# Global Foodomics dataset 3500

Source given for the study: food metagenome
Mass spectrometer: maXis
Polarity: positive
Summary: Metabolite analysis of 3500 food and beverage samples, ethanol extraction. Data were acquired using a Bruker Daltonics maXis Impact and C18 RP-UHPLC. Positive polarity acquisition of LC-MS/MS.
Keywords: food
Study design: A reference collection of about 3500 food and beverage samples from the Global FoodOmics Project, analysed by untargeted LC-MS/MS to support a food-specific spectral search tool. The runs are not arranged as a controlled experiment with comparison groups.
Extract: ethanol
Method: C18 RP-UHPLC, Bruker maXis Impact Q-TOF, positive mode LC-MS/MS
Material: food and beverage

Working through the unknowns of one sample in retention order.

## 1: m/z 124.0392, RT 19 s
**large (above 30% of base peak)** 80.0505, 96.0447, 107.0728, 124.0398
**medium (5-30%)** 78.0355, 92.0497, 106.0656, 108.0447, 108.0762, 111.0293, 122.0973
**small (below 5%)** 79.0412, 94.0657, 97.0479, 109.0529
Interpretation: Composition C6H6NO2+; not identified further.

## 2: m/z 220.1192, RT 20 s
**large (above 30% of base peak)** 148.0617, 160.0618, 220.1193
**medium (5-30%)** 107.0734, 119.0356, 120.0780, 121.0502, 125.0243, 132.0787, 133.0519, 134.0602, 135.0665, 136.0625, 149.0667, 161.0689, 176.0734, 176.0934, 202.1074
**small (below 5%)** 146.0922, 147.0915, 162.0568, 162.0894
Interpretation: Tentatively Zeatin, CC(=CCNc1nc[nH]c2ncnc1-2)CO (C10H13N5O, [M+H]+).
Ranked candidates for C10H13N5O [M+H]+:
50% Zeatin, CC(=CCNc1nc[nH]c2ncnc1-2)CO
7% CC1(C)OC1CNc1ncnc2nc[nH]c12 (in silico)
4% 3-ethyl-1-(7H-purin-6-yl)azetidin-3-ol, CCC1(O)CN(c2ncnc3nc[nH]c23)C1
39% none of these
Fragment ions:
119.0356: C5H3N4+
121.0502: C5H5N4+ (loss of C5H9NO)
133.0519: C6H5N4+ (loss of C4H9NO)
134.0602: C8H8NO+ (loss of C2H6N4)
136.0625: C5H6N5+ (loss of C5H8O)
147.0915: C9H11N2+ (loss of CH3N3O)
148.0617: C6H6N5+ (loss of C4H8O)
160.0618: C7H6N5+ (loss of C3H8O)
176.0934: C8H10N5+ (loss of C2H4O)

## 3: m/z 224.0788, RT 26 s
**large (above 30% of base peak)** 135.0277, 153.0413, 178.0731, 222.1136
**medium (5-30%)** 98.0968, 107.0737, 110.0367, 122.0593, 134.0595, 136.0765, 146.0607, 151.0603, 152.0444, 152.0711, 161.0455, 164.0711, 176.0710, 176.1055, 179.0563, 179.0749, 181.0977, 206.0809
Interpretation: Ion C8H10N5O3+, likely [M+H]+ of C8H9N5O3; structure open.
Fragment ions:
153.0413: C5H5N4O2+ (loss of C3H5NO)
161.0455: C7H5N4O+ (loss of CH5NO2)
178.0731: C7H8N5O+ (loss of CH2O2)
179.0563: C7H7N4O2+ (loss of CH3NO)

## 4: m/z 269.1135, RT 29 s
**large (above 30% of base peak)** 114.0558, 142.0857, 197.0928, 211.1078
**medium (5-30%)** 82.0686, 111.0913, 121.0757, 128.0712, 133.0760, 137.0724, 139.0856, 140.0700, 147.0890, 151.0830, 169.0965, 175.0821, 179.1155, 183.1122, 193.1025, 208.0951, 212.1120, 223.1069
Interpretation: Ion formula probably C12H17N2O5+.
Fragment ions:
111.0913: C6H11N2+
114.0558: C5H8NO2+
121.0757: C7H9N2+
128.0712: C6H10NO2+
133.0760: C8H9N2+
140.0700: C7H10NO2+
142.0857: C7H12NO2+
169.0965: C8H13N2O2+
183.1122: C9H15N2O2+ (loss of C3H2O3)
197.0928: C9H13N2O3+ (loss of C3H4O2)
211.1078: C10H15N2O3+ (loss of C2H2O2)

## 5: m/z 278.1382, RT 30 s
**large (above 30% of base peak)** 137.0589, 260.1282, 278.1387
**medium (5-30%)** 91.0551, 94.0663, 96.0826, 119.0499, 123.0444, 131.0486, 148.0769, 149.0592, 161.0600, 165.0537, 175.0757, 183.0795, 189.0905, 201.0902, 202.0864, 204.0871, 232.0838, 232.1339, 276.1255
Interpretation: Ion formula probably C15H20NO4+. This scan alone may not settle the call.

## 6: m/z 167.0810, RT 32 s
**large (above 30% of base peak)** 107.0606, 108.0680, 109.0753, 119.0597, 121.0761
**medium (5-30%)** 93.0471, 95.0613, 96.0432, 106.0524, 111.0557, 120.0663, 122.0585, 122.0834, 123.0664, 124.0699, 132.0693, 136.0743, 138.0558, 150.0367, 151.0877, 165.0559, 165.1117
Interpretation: Ion formula probably C8H11N2O2+. This ion alone may not settle the call.
Fragment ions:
95.0613: C5H7N2+ (loss of C3H4O2)
106.0524: C6H6N2+•
107.0606: C6H7N2+ (loss of C2H4O2)
108.0680: C6H8N2+•
109.0753: C6H9N2+ (loss of C2H2O2)
111.0557: C5H7N2O+ (loss of C3H4O)
119.0597: C7H7N2+ (loss of CH4O2)
121.0761: C7H9N2+ (loss of CH2O2)
122.0834: C7H10N2+•
138.0558: C7H8NO2+ (loss of CH3N)

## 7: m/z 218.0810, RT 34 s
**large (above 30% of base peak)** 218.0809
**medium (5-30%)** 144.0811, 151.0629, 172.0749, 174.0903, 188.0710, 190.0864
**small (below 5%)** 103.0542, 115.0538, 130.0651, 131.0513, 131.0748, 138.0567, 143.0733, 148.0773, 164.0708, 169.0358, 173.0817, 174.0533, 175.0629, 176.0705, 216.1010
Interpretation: Ion C12H12NO3+, likely [M+H]+ of C12H11NO3; structure open.
Fragment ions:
103.0542: C8H7+
115.0538: C9H7+
130.0651: C9H8N+ (loss of C3H4O3)
143.0733: C10H9N+•
144.0811: C10H10N+ (loss of C2H2O3)
151.0629: C8H9NO2+•
164.0708: C9H10NO2+ (loss of C3H2O)
175.0629: C10H9NO2+•
176.0705: C10H10NO2+ (loss of C2H2O)
188.0710: C11H10NO2+ (loss of CH2O)
190.0864: C11H12NO2+ (loss of CO)
218.0809: C12H12NO3+ (precursor)

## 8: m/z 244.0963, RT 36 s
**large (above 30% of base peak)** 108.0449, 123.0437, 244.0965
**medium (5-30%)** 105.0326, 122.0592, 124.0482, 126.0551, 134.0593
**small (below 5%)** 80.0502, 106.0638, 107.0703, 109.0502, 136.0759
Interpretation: Ion C14H14NO3+, likely [M+H]+ of C14H13NO3; structure open.
Fragment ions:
108.0449: C6H6NO+
123.0437: C7H7O2+
126.0551: C6H8NO2+
134.0593: C8H8NO+
244.0965: C14H14NO3+ (precursor)

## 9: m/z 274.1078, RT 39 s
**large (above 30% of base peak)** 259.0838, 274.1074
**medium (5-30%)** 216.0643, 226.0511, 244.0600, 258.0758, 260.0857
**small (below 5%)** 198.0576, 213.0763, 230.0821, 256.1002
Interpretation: Ion C15H16NO4+, likely [M+H]+ of C15H15NO4; structure open. This scan alone may not settle the call.
Fragment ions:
226.0511: C13H8NO3+ (loss of C2H8O)
244.0600: C13H10NO4+ (loss of C2H6)
258.0758: C14H12NO4+ (loss of CH4)
259.0838: C14H13NO4+•
274.1074: C15H16NO4+ (precursor)

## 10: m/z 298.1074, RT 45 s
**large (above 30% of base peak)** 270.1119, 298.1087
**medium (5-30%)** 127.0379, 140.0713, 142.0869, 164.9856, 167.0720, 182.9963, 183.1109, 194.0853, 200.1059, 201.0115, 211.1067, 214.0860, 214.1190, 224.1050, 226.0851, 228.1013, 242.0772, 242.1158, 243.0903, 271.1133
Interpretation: Reads as metal adduct ion.

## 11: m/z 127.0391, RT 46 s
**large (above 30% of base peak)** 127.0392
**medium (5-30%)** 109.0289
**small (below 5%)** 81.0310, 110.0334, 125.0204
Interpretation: Ion formula probably C6H7O3+. The call may need more than this one scan.
Fragment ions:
109.0289: C6H5O2+ (loss of H2O)
127.0392: C6H7O3+ (precursor)

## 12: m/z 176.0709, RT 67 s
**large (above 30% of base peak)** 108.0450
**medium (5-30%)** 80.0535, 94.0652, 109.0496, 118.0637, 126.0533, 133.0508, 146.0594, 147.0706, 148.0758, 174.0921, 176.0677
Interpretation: Ion C10H10NO2+, likely [M+H]+ of C10H9NO2; structure open. This scan alone may not settle the call.
Fragment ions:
94.0652: C6H8N+ (loss of C4H2O2)
108.0450: C6H6NO+ (loss of C4H4O)
146.0594: C9H8NO+ (loss of CH2O)
148.0758: C9H10NO+ (loss of CO)

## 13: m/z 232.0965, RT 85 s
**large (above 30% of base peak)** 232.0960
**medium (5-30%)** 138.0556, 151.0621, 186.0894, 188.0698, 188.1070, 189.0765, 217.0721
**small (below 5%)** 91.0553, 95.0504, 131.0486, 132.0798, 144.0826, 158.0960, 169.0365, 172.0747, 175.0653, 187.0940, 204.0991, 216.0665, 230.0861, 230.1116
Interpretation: Composition C13H14NO3+; not identified further. This scan alone may not settle the call.

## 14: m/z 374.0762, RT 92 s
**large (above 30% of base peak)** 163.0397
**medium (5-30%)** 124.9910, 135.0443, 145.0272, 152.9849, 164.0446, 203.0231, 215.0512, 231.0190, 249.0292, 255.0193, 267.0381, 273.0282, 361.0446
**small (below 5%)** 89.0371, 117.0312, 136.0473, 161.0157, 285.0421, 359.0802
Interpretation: Formula: undetermined. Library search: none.

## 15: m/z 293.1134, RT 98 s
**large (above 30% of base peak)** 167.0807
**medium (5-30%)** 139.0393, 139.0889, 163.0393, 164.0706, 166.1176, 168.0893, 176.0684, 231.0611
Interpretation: Ion formula probably C14H17N2O5+. This ion alone may not settle the call.
Fragment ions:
139.0393: C7H7O3+
163.0393: C9H7O3+
164.0706: C9H10NO2+
167.0807: C8H11N2O2+
